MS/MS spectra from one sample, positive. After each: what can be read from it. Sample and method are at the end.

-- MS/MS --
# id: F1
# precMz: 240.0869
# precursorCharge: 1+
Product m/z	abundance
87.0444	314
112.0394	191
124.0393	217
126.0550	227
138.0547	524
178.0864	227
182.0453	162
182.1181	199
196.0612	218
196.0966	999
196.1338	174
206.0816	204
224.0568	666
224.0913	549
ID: Best ion formula, uncertain: C11H14NO5+. A better scan would help confirm this. (p = 0.78). RT 26 s.
Assigned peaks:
  196.0966 C10H14NO3+
  196.0612 C9H10NO4+
  182.0453 C8H8NO4+
  178.0864 C10H12NO2+
  138.0547 C7H8NO2+
  126.0550 C6H8NO2+
  124.0393 C6H6NO2+
  112.0394 C5H6NO2+
  87.0444 C4H7O2+

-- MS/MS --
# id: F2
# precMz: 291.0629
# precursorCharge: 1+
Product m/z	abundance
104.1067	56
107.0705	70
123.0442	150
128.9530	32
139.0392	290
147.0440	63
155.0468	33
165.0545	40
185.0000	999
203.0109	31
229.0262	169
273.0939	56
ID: Best ion formula, uncertain: C12H16ClO6+. (p = 0.65). RT 39 s.
Assigned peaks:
  229.0262 C10H10ClO4+
  185.0000 C8H6ClO3+
  147.0440 C9H7O2+
  139.0392 C7H7O3+
  123.0442 C7H7O2+
  107.0705 C4H11O3+
Ranked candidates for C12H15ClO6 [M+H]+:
  methyl 4-chloro-2,5-bis(methoxymethoxy)benzoate, COCOc1cc(C(=O)OC)c(OCOC)cc1Cl 9%
  methyl 5-chloro-2,4-bis(methoxymethoxy)benzoate, COCOc1cc(OCOC)c(C(=O)OC)cc1Cl 6%
  COCCOCOc1cc(O)c(C(C)=O)c(O)c1Cl (in silico) 3%
  none of these 82%

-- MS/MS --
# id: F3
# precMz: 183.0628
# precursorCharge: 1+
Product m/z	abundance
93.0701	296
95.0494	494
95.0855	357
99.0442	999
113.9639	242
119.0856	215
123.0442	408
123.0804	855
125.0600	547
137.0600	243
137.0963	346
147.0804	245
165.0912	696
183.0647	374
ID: Small ions: 99.0442 C5H7O2+. No formula scored well. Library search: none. RT 88 s.

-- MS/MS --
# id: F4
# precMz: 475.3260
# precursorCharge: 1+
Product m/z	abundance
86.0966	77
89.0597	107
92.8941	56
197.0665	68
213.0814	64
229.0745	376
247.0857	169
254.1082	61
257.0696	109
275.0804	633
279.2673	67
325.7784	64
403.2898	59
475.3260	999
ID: Best ion formula, uncertain: C24H44N4NaO4+. This ion alone may not settle the call. RT 162 s.

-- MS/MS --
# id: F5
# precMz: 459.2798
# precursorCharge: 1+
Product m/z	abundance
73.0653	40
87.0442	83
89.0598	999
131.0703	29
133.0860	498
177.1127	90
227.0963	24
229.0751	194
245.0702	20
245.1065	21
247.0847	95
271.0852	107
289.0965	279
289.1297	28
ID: [M+H]+ of C20H42O11, probably decaethylene glycol, OCCOCCOCCOCCOCCOCCOCCOCCOCCOCCO. (p = 0.87). RT 174 s.
Assigned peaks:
  177.1127 C8H17O4+ (*CCOCCOCCOCCO)
  133.0860 C6H13O3+ (*CCOCCOCCO)
  89.0598 C4H9O2+ (*CCOCCO)
  87.0442 C4H7O2+
Ranked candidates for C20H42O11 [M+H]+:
  decaethylene glycol, OCCOCCOCCOCCOCCOCCOCCOCCOCCOCCO 87%
  none of these 13%

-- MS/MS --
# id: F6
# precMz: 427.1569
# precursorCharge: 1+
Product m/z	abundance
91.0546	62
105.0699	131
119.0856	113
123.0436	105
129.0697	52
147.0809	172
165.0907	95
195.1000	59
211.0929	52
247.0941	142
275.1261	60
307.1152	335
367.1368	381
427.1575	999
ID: Best ion formula, uncertain: C18H28NaO10+. (p = 0.74). RT 206 s.
Assigned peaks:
  427.1575 precursor
  367.1368 C16H24NaO8+
  307.1152 C14H20NaO6+
  275.1261 C14H20NaO4+
  247.0941 C12H16NaO4+
  195.1000 C9H16NaO3+
  165.0907 C10H13O2+
  147.0809 C10H11O+
  129.0697 C10H9+
  123.0436 C7H7O2+
  119.0856 C9H11+
  105.0699 C8H9+
  91.0546 C7H7+
Ranked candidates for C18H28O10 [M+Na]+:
  CC(=O)OC1(C)CCC2(O)C(C)=COC(OC3OC(CO)C(O)C(O)C3O)C12 13%
  CC(=O)OC1(C)CC(O)C2C(C)=COC(OC3OC(CO)C(O)C(O)C3O)C21 10%
  none of these 77%

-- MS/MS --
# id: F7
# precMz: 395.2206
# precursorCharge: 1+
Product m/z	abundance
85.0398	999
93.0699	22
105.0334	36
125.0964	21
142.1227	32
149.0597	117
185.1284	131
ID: Ranked ion formulas (unconfirmed): C17H35N2O6S+ (score 0.73, explains 94%). If C17H35N2O6S+: assigned ions: 185.1284 C9H17N2O2+, 149.0597 C9H9O2+, 85.0398 C3H5N2O+. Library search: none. RT 233 s.

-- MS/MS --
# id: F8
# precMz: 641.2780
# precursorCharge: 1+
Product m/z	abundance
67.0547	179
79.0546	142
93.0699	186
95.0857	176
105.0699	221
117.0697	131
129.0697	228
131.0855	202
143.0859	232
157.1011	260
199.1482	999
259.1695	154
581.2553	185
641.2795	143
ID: Small ions: 157.1011 C12H13+, 143.0859 C11H11+, 131.0855 C10H11+, 129.0697 C10H9+, 117.0697 C9H9+, 105.0699 C8H9+, 95.0857 C7H11+, 93.0699 C7H9+, 79.0546 C6H7+, 67.0547 C5H7+. Ranked ion formulas (unconfirmed): C29H46NaO14+ (score 0.20, explains 96%). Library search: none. RT 285 s.

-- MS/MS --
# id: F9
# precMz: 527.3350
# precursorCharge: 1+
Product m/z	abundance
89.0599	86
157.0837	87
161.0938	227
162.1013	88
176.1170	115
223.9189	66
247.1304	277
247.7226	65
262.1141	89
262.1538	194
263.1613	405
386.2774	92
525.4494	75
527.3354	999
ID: Small ions: 89.0599 C4H9O2+. Possible markers: 89.0599 (polyethylene glycol unit). No formula scored well. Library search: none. RT 303 s.

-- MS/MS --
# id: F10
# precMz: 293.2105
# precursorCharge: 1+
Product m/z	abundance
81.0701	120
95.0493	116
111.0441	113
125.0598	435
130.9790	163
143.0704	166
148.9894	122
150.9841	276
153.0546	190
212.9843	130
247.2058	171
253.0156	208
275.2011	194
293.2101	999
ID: Best ion formula, uncertain: C18H29O3+. A better scan would help confirm this. (p = 0.79). RT 317 s.
Assigned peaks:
  293.2101 precursor
  275.2011 C18H27O2+
  247.2058 C17H27O+
  153.0546 C8H9O3+
  143.0704 C7H11O3+
  125.0598 C7H9O2+
  111.0441 C6H7O2+
  95.0493 C6H7O+
  81.0701 C6H9+
Ranked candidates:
  10-OPDA, CCC=CCC1C=CC(=O)C1CCCCCCCC(=O)O as [M+H]+ 7%
  8-(3-hydroxy-5-oxo-2-pent-2-enylcyclopentyl)octanoic acid, CCC=CCC1C(O)CC(=O)C1CCCCCCCC(=O)O as [M+H-H2O]+ 3%
  none of these 90%

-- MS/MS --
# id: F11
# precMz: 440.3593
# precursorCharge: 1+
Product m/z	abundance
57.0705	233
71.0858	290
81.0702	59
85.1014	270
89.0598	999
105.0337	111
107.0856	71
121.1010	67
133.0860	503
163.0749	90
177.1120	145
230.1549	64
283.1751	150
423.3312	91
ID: [M+NH4]+ of C22H46O7; a weak lead is CCCCCCCCCCOCCOCCOCCOCCOCCOCCO or something close to it. Likely class: Organooxygen compounds. (p = 0.61). RT 317 s.
Assigned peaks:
  423.3312 C22H47O7+
  283.1751 C12H27O7+
  177.1120 C8H17O4+
  163.0749 C10H11O2+
  133.0860 C6H13O3+
  121.1010 C9H13+
  107.0856 C8H11+
  105.0337 C7H5O+
  89.0598 C4H9O2+
  85.1014 C6H13+
  81.0702 C6H9+
  71.0858 C5H11+
  57.0705 C4H9+
Ranked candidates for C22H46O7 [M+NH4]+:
  CCCCCCCCCCOCCOCCOCCOCCOCCOCCO 61%
  CC(C)CCCCCCCOCCOCCOCCOCCOCCOCCO 6%
  none of these 33%

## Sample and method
Sample origin: Homo sapiens
Instrument: Q Exactive
Preparation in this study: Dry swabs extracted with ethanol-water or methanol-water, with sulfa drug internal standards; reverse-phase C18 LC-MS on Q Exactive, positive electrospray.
Material: skin swab
Clinical group: Staphylococcus aureus device infection
Treatment: bacteriophage therapy with antibiotics
Time: day 1
Method: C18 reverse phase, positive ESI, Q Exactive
Extract: ethanol-water (1:1)
Project: Bacteriophage
